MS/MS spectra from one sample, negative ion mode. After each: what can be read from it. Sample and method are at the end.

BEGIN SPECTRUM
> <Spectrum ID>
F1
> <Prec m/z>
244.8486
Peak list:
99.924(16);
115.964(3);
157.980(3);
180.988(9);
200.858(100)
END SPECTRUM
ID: Likely inorganic or metal-containing ion. A better scan would help confirm this. It comes off at 263 s. Energy setting: 21.5.

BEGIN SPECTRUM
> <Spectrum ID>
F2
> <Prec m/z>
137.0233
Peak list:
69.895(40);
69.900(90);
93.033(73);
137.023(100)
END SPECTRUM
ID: Likely inorganic or metal-containing ion. The spectrum may be mixed. It comes off at 263 s. Energy setting: 21.5.

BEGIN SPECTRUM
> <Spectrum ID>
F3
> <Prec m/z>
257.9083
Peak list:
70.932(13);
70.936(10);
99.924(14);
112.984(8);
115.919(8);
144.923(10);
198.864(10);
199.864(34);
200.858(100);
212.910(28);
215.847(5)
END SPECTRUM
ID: Likely inorganic or metal-containing ion. It comes off at 263 s. Energy setting: 21.5.

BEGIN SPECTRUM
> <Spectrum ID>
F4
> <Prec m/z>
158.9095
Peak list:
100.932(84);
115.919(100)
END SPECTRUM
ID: Likely inorganic or metal-containing ion. The spectrum may be mixed. It comes off at 263 s. Energy setting: 21.5.

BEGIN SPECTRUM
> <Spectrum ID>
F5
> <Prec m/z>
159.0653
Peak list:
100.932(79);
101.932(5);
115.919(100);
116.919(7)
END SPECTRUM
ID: Likely inorganic or metal-containing ion. The spectrum may be mixed. It comes off at 264 s. Energy setting: 21.5.

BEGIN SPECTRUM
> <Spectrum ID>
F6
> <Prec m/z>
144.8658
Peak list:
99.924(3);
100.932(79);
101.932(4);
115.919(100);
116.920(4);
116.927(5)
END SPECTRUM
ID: Likely inorganic or metal-containing ion. The spectrum may be mixed. It comes off at 264 s. Energy setting: 21.5.

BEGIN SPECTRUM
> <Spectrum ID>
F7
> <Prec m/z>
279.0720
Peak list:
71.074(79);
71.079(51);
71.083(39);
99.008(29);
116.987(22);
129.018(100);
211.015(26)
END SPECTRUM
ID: Ion formula C10H15O9-; adduct and structure open. A better scan would help confirm this. It comes off at 264 s. Energy setting: 21.5.

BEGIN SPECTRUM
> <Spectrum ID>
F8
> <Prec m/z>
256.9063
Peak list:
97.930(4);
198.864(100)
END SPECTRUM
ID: Likely inorganic or metal-containing ion. A better scan would help confirm this. It comes off at 264 s. Energy setting: 21.5.

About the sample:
Organism: Solanum lycopersicum
Mass spectrometer: Thermo Q Exactive Plus Orbitrap
Study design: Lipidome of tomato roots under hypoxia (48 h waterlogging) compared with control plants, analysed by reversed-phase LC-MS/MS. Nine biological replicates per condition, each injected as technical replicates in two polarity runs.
Strain: Moneymaker
Treatment: hypoxia (48 h waterlogging)
Material: roots
Method: C30 reversed phase, negative mode
Extract: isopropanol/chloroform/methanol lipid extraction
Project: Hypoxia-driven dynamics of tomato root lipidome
